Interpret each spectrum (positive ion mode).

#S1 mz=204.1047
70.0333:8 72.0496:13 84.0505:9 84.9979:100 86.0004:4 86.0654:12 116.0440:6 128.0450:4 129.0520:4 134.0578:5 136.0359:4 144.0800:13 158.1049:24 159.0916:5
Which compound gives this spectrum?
Unassigned. RT 0.4 min.

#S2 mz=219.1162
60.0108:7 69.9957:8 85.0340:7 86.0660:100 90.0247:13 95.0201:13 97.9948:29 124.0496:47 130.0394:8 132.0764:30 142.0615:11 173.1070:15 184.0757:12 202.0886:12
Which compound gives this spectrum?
Precursor loses NH3 to 202.0886. RT 0.6 min.

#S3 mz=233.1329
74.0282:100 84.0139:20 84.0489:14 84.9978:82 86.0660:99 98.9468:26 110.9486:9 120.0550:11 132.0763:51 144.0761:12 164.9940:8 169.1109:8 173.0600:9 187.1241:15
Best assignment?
No confident match or formula. RT 0.7 min.

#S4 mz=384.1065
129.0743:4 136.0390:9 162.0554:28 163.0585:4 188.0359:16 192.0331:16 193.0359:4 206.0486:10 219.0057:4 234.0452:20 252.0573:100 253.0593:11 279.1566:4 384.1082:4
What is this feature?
Ranked ion formulas (unconfirmed): C16H22N3O4S2+ (89% of fragment height). RT 0.8 min.

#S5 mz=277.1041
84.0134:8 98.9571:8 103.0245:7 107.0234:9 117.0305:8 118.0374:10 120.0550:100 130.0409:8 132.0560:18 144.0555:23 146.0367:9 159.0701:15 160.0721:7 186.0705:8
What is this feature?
Fragments with one fitting formula: 144.0555 C8H6N3+, 120.0550 C6H6N3+. RT 1.2 min.

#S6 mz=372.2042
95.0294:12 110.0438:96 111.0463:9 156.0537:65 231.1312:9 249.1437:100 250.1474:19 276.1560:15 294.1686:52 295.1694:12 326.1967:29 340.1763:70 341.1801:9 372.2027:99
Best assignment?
Precursor loses CH4O to 340.1763, CH2O2 to 326.1967. RT 1.2 min.

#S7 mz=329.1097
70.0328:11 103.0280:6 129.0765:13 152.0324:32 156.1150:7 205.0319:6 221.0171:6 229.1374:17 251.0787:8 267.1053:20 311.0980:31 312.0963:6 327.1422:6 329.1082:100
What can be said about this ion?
Ranked ion formulas (unconfirmed): C12H17N4O7+ (62% of fragment height). Precursor loses H2O to 311.0980. RT 1.4 min.

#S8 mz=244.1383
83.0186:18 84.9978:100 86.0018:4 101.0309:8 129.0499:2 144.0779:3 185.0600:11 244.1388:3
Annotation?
Ranked ion formulas (unconfirmed): C12H22NO2S+ (41% of fragment height). RT 1.5 min.

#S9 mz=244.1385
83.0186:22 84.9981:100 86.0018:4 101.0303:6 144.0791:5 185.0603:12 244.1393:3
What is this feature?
Ranked ion formulas (unconfirmed): C12H22NO2S+ (36% of fragment height). RT 1.5 min.

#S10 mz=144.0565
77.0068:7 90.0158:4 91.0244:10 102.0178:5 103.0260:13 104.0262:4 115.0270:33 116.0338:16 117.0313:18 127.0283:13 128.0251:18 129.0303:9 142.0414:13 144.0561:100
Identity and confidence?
Unassigned. RT 1.6 min.

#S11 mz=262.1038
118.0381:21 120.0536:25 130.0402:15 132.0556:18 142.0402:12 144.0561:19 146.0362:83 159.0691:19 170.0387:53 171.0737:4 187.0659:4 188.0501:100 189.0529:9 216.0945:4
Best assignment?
Tentative composition C10H12N7O2+. This scan alone may not settle the call. Much of the strong signal is not assigned to this ion. RT 1.7 min.

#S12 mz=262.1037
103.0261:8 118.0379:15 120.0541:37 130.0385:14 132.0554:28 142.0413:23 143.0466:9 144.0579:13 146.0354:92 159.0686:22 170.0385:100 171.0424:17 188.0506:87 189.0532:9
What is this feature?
Tentative composition C10H12N7O2+. This scan alone may not settle the call. Much of the strong signal is not assigned to this ion. RT 1.7 min.

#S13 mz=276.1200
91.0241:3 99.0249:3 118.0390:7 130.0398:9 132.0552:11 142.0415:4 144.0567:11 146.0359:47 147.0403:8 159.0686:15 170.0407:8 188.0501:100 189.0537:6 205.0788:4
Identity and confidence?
Fragments with one fitting formula: 132.0552 C7H6N3+, 130.0398 C7H4N3+. RT 1.7 min.

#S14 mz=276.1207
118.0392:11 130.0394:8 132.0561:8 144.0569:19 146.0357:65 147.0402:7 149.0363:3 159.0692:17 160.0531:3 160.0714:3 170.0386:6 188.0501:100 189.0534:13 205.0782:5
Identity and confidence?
Fragments with one fitting formula: 130.0394 C7H4N3+, 118.0392 C6H4N3+. RT 1.8 min.

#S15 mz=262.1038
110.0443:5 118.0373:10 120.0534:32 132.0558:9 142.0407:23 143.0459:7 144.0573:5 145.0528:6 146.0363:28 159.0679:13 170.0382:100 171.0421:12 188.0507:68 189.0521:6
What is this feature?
Tentative composition C10H12N7O2+. This scan alone may not settle the call. Much of the strong signal is not assigned to this ion. RT 1.8 min.

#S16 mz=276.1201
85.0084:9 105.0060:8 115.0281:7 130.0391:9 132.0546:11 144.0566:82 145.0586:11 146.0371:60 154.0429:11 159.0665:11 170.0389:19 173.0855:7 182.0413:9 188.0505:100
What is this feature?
Fragments with one fitting formula: 130.0391 C7H4N3+. RT 1.8 min.

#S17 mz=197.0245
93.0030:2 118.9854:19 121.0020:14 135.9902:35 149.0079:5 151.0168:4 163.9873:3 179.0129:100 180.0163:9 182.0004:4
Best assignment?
Reads as calcium adduct ion (CaC5H14O3Cl+). (p = 0.52). RT 2.1 min.

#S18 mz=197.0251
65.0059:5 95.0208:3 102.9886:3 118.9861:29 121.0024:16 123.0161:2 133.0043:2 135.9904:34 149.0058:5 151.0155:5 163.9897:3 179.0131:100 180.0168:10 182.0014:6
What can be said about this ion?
Reads as calcium adduct ion (CaC5H14O3Cl+). (p = 0.52). RT 2.1 min.

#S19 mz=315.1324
91.0244:8 93.0399:9 95.0191:14 103.0100:4 107.0587:11[C4H8N2Na+] 109.0368:100[C3H6N2NaO+] 110.0422:8 113.0323:5[C2H6N2NaO2+] 117.0423:6[C5H6N2Na+] 123.0546:13[C6H7N2O+] 127.0118:5[C2H4N2NaO3+] 135.0555:42[C7H7N2O+] 153.0684:12 172.0752:16[C11H10NO+]
Best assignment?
Tentative composition C15H20N2NaO4+. (p = 0.86). RT 2.3 min.

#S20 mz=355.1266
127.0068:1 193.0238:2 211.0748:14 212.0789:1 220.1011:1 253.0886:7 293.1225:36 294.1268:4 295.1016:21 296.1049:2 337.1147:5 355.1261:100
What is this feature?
Ranked ion formulas (unconfirmed): C20H17F2N2O2+ (73% of fragment height). If right, neutral C20H16F2N2O2, [M+H]+. Assuming C20H17F2N2O2+: peaks explained: 337.1147 C20H15F2N2O+, 211.0748 C14H11O2+. Precursor loses H2O to 337.1147. RT 2.4 min.

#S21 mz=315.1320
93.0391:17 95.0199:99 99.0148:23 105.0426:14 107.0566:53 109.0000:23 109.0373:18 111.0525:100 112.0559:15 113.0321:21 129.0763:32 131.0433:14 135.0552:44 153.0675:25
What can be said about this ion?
Tentative composition C15H20N2NaO4+. This scan alone may not settle the call. RT 2.4 min.

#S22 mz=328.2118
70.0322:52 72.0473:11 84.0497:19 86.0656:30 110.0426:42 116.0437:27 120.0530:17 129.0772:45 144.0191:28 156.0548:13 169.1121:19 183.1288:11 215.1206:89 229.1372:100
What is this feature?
Fragments with one fitting formula: 156.0548 C9H6N3+. RT 2.5 min.

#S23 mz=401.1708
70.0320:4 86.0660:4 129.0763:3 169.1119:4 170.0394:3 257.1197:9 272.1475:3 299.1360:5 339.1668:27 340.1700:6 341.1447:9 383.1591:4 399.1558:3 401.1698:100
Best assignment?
Precursor loses H2O to 383.1591. RT 2.6 min.

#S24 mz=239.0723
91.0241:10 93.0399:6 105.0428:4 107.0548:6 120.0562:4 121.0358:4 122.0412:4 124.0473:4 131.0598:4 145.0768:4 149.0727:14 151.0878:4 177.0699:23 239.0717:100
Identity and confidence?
Not annotated. RT 2.8 min.

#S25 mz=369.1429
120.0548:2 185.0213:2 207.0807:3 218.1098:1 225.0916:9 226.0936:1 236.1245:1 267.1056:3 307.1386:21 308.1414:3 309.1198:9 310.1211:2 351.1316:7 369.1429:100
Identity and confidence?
Ranked ion formulas (unconfirmed): C18H22N2NaO5+ (73% of fragment height). Precursor loses H2O to 351.1316, C2H4O2 to 309.1198. Fragments with one fitting formula: 120.0548 C6H6N3+. RT 2.9 min.

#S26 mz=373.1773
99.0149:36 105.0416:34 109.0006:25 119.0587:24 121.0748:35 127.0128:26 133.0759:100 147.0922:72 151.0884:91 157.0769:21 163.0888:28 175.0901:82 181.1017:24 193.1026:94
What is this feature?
Fragments with one fitting formula: 133.0759 C8H9N2+. RT 3.0 min.

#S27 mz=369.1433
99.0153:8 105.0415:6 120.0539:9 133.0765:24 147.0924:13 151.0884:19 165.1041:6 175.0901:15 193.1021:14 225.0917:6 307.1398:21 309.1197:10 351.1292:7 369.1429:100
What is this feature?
Fragments with one fitting formula: 133.0765 C8H9N2+. RT 3.0 min.

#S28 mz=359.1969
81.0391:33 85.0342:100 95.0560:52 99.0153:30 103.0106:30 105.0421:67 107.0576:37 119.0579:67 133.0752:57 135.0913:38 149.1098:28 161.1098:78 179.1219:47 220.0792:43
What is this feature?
Tentative composition C20H27N2O4+. Much of the strong signal is not assigned to this ion. RT 3.0 min.

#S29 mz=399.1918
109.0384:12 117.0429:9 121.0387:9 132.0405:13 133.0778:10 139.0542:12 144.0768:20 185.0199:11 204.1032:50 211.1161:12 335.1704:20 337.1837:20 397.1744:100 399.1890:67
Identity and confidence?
Ion C22H27N2O5+, likely [M+H]+ of C22H26N2O5; structure open. RT 3.1 min.

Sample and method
Species: Gymnopilus ventricosus
Instrument: impact HD
Sample metadata: material: mushroom fruiting body tissue; setting: wild collected, mushroom festival, rural; extract: methanol
Title: Mount Pisgah Mushrooms 2019 Samples
Tags: Mushrooms, Mount Pisgah
Repository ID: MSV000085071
